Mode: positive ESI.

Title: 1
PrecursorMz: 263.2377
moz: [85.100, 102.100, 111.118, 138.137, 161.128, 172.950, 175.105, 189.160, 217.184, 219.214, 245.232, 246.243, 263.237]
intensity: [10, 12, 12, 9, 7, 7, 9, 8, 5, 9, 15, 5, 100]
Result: The ion is C18H31O+. This scan alone may not settle the call. RT 573 s.

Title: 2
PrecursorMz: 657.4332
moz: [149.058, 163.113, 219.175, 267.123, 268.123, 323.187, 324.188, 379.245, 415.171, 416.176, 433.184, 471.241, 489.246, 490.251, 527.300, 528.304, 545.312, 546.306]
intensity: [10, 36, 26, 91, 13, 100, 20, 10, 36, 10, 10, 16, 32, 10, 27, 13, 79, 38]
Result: [M+H]+ of C39H60O8; a weak lead is CC(C)(C)c1cc(CCC(=O)OCC(CO)(CO)COC(=O)CCc2cc(C(C)(C)C)c(O)c(C(C)(C)C)c2)cc(C(C)(C)C)c1O or something close to it. Class: Benzene and substituted derivatives. RT 585 s.
Possible structures for C39H60O8 [M+H]+ (probability): 36% CC(C)(C)c1cc(CCC(=O)OCC(CO)(CO)COC(=O)CCc2cc(C(C)(C)C)c(O)c(C(C)(C)C)c2)cc(C(C)(C)C)c1O; 7% CC(C)(C)c1cc(CCC(=O)OCC(C)(COC(=O)CCc2cc(C(C)(C)C)c(O)c(C(C)(C)C)c2)C(O)O)cc(C(C)(C)C)c1O; 57% other
Annotated peaks: 163.113: C11H15O+; 219.175: C15H23O+; 267.123: C14H19O5+; 323.187: C18H27O5+; 379.245: C22H35O5+; 433.184: C23H29O8+; 471.241: C27H35O7+ loss of C12H26O; 489.246: C27H37O8+ loss of C12H24; 527.300: C31H43O7+ loss of C8H18O; 545.312: C31H45O8+ loss of C8H16

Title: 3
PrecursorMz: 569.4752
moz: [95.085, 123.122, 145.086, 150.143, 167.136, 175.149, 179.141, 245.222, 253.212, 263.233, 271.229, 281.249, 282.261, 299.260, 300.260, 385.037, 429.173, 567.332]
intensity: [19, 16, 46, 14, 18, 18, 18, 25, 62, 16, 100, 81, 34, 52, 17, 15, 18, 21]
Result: Small ions: 95.085 C7H11+. RT 592 s.

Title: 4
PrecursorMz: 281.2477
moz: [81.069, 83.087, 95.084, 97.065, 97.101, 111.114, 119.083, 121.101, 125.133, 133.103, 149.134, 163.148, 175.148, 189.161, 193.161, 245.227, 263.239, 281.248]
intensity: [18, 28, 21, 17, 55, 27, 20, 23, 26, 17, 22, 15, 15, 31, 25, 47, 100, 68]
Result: The ion is C18H33O2+. RT 571 s.

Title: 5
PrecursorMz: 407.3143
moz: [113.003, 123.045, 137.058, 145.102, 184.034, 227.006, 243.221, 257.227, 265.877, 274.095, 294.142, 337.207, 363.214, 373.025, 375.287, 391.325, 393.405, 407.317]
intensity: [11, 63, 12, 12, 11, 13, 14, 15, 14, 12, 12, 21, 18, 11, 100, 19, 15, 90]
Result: C25H43O4+; most likely C25H42O4 as [M+H]+. No structure assigned. This scan alone may not settle the call. RT 592 s.
Possible structures for C25H42O4 [M+H]+ (probability): 4% O=C(O)CCCCCCCCCCCCCCCCCCc1ccc(O)c(O)c1 (in silico); 3% 3-(3,4-dihydroxyphenyl)propyl hexadecanoate, CCCCCCCCCCCCCCCC(=O)OCCCc1ccc(O)c(O)c1; 3% CCCCCCCCCCCCCCCCOC(=O)CCc1ccc(O)c(O)c1; 90% other
Annotated peaks: 123.045: C7H7O2+; 137.058: C8H9O2+; 145.102: C11H13+; 257.227: C19H29+ loss of C6H14O4; 375.287: C24H39O3+ loss of CH4O; 407.317: C25H43O4+ (precursor)

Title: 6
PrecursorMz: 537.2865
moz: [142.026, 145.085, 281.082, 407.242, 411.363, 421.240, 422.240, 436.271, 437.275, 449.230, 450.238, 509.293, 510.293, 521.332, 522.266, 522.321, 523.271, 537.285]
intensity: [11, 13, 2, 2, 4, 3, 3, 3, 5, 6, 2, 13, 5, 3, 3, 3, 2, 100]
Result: C33H37N4O3+; most likely C33H36N4O3 as [M+H]+. No structure assigned. Class: Tetrapyrroles and derivatives. This scan alone may not settle the call. RT 563 s.
Annotated peaks: 145.085: C7H13O3+; 407.242: C24H31N4O2+ loss of C9H6O; 421.240: C28H29N4+ loss of C5H8O3; 449.230: C29H29N4O+ loss of C4H8O2; 509.293: C32H37N4O2+ loss of CO; 523.271: C32H35N4O3+ loss of CH2; 537.285: C33H37N4O3+ (precursor)

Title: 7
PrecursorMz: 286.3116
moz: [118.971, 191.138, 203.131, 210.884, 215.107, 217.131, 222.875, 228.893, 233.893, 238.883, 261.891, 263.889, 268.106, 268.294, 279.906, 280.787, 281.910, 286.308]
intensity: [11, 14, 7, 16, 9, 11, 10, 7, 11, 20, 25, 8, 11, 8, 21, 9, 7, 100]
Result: Tentative composition C18H40NO+. This scan alone may not settle the call. Some main peaks are unassigned, so the spectrum may be mixed. RT 670 s.

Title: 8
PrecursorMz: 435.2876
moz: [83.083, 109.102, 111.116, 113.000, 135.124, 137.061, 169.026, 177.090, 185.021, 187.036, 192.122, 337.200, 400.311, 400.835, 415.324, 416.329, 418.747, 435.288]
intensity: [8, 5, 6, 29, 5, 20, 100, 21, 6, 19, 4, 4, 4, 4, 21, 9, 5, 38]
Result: Tentative composition C22H44O6P+. This ion alone may not settle the call. RT 578 s.
Annotated peaks: 109.102: C8H13+; 111.116: C8H15+; 113.000: CH6O4P+; 137.061: C8H9O2+; 169.026: C4H10O5P+; 177.090: C11H13O2+; 185.021: C4H10O6P+; 187.036: C4H12O6P+; 435.288: C22H44O6P+ (precursor)

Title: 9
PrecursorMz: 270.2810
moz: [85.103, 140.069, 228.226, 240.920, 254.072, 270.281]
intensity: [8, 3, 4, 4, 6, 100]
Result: Tentative composition C17H36NO+. This scan alone may not settle the call. RT 643 s.

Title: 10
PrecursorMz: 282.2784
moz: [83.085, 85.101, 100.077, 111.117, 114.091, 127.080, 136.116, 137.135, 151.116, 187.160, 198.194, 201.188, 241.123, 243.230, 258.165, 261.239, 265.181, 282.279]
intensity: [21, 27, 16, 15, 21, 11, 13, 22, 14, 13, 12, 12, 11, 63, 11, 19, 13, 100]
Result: Tentative composition C18H36NO+. Some main peaks are unassigned, so the spectrum may be mixed. RT 564 s.

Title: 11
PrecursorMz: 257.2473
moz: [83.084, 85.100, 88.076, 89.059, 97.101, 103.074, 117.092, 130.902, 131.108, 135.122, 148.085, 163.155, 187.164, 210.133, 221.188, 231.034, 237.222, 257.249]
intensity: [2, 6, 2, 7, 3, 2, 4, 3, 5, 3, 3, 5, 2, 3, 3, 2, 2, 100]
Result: C16H33O2+; most likely C16H32O2 as [M+H]+. No structure assigned. RT 601 s.

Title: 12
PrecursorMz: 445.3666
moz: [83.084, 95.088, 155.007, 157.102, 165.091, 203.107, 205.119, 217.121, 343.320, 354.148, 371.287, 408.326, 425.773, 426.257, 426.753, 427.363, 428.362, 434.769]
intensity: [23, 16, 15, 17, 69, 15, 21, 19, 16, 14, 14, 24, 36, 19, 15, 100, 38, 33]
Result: Tentative composition C29H49O3+. This scan alone may not settle the call. Some main peaks are unassigned, so the spectrum may be mixed. RT 590 s.

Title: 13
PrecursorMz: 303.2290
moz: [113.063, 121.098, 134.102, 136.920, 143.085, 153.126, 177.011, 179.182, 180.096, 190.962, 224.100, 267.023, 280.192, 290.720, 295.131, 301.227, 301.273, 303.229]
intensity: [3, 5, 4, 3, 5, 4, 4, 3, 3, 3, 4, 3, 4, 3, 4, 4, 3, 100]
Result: The ion is C18H32NaO2+. This ion alone may not settle the call. RT 574 s.

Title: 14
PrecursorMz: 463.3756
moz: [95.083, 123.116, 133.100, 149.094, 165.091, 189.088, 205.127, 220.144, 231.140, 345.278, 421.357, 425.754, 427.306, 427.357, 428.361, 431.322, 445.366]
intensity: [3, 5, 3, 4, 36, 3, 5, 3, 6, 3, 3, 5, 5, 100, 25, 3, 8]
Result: Mass differences fit 2 H2O to 427.357. Tentative formulas, best first: C24H51N2O6+ (score 0.20, explains 70%); C27H52NaO4+ (score 0.08, explains 73%). RT 591 s.

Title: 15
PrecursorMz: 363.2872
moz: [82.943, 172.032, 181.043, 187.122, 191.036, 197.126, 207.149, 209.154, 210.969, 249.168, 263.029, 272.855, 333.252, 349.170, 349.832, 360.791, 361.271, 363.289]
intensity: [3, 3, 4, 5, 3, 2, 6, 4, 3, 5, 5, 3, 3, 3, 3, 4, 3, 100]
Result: The ion is C21H40NaO3+. This ion alone may not settle the call. RT 608 s.

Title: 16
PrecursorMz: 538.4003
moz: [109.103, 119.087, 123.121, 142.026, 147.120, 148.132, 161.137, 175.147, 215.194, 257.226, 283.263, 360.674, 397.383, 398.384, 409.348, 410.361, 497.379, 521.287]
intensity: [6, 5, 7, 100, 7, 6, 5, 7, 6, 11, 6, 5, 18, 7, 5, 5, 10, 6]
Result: [M+H]+ of C31H56NO4P; a weak lead is CCC(CCC(C)C1CCC2C3CC=C4CC(OP(=O)(O)OCCN)CCC4(C)C3CCC12C)C(C)C or something close to it. Class: Steroids and steroid derivatives. RT 591 s.
Possible structures for C31H56NO4P [M+H]+ (probability): 18% CCC(CCC(C)C1CCC2C3CC=C4CC(OP(=O)(O)OCCN)CCC4(C)C3CCC12C)C(C)C; 82% other
Annotated peaks: 119.087: C9H11+; 142.026: C2H9NO4P+; 257.226: C19H29+; 397.383: C29H49+ loss of C2H8NO4P; 409.348: C29H45O+ loss of C2H12NO3P; 497.379: C29H54O4P+ loss of C2H3N

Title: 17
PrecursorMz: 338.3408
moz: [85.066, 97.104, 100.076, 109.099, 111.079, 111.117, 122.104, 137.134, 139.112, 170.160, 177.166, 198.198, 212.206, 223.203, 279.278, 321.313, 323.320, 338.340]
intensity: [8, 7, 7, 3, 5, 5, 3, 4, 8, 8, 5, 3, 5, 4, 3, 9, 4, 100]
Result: The ion is C22H44NO+. This scan alone may not settle the call. RT 680 s.

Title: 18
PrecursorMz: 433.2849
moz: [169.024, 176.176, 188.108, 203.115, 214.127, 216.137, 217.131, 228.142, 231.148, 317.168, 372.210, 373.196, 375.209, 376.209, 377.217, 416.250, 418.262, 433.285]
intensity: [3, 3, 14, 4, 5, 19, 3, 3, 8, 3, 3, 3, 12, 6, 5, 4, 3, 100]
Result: [M+H]+ of C28H36N2O2, probably CCOc1ccc2c(c1)C(C)=CC(C)(C)N2c1cc(OCC)cc2c1NC(C)(C)C=C2C. RT 638 s.

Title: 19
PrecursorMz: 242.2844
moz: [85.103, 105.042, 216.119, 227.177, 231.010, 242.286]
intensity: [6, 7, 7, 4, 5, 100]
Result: The ion is C16H36N+. RT 581 s.

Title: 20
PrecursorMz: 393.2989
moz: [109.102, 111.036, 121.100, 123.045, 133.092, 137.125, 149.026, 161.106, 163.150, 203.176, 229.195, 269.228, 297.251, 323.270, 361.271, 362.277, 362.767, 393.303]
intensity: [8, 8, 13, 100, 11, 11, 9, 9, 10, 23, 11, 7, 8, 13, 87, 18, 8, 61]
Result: Tentative composition C24H41O4+. This scan alone may not settle the call. RT 568 s.

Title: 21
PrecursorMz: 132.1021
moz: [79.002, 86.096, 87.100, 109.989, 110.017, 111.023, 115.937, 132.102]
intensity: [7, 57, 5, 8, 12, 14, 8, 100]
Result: [M+H]+ of C6H13NO2; a weak lead is Leucine, CC(C)CC(N)C(=O)O or something close to it. Class: Carboxylic acids and derivatives. This scan alone may not settle the call. RT 597 s.
Possible structures for C6H13NO2 [M+H]+ (probability): 55% Leucine, CC(C)CC(N)C(=O)O; 7% Isoleucine, CCC(C)C(N)C(=O)O; 38% other
Annotated peaks: 86.096: C5H12N+ loss of CH2O2; 132.102: C6H14NO2+ (precursor)

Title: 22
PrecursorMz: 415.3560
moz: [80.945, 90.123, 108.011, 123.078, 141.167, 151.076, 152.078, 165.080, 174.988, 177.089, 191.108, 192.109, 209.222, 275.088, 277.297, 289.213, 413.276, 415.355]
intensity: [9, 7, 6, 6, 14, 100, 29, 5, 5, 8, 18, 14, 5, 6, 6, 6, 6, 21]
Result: Tentative composition C28H47O2+. Class: Prenol lipids. RT 626 s.
Possible structures for C28H46O2 [M+H]+ (probability): 15% CC(C)=CCCC(C)CCCC(C)CCCC1(C)CCc2cc(O)c(C)c(C)c2O1; 10% CC(C)=CCCC(C)CCCC(C)CCCC1(C)CCc2c(C)c(O)cc(C)c2O1; 9% CC(=CCCC(C)CCCC1(C)CCc2cc(O)c(C)c(C)c2O1)CCCC(C)C; 8% CC(=CCCC1(C)CCc2cc(O)c(C)c(C)c2O1)CCCC(C)CCCC(C)C; 7% CC(=CCCC(C)CCCC1(C)CCc2c(C)c(O)cc(C)c2O1)CCCC(C)C; 51% other
Annotated peaks: 151.076: C9H11O2+; 191.108: C12H15O2+; 415.355: C28H47O2+ (precursor)

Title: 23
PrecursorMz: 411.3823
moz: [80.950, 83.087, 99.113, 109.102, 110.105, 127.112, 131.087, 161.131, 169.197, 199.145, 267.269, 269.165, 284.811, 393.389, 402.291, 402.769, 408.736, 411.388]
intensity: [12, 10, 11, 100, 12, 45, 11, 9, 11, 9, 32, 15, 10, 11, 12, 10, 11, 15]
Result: Tentative composition C26H51O3+. This scan alone may not settle the call. RT 683 s.
Annotated peaks: 109.102: C8H13+; 127.112: C8H15O+; 267.269: C18H35O+ loss of C8H16O2; 411.388: C26H51O3+ (precursor)

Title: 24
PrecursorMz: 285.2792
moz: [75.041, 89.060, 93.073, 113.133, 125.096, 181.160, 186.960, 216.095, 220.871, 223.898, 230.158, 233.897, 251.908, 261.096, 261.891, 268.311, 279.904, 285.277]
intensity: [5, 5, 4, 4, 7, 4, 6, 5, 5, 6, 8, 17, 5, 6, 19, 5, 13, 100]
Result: Tentative composition C18H37O2+. RT 661 s.

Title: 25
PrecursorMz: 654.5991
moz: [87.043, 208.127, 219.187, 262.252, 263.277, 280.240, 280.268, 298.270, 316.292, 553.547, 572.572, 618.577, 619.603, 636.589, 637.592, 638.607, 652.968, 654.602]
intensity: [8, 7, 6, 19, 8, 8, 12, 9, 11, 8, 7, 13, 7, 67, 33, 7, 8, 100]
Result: Tentatively the lipid Cer 40:1;O4 (C40H79NO5, [M+H]+). This scan alone may not settle the call. RT 680 s.
Annotated peaks: 87.043: C4H7O2+; 262.252: C18H32N+; 572.572: C39H74NO+ loss of CH6O4; 618.577: C40H76NO3+ loss of 2 H2O; 636.589: C40H78NO4+ loss of H2O; 654.602: C40H80NO5+ (precursor)

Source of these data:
Source: Mus musculus
MS platform: Bruker impact HD (Q-TOF)
Preparation in this study: Untargeted LC-MS/MS on a Bruker impact HD Q-TOF of extracts from maternal and fetal tissues, serum, urine, feces and cecal content.
Time: embryonic day 17.5
Material: cecum
Title: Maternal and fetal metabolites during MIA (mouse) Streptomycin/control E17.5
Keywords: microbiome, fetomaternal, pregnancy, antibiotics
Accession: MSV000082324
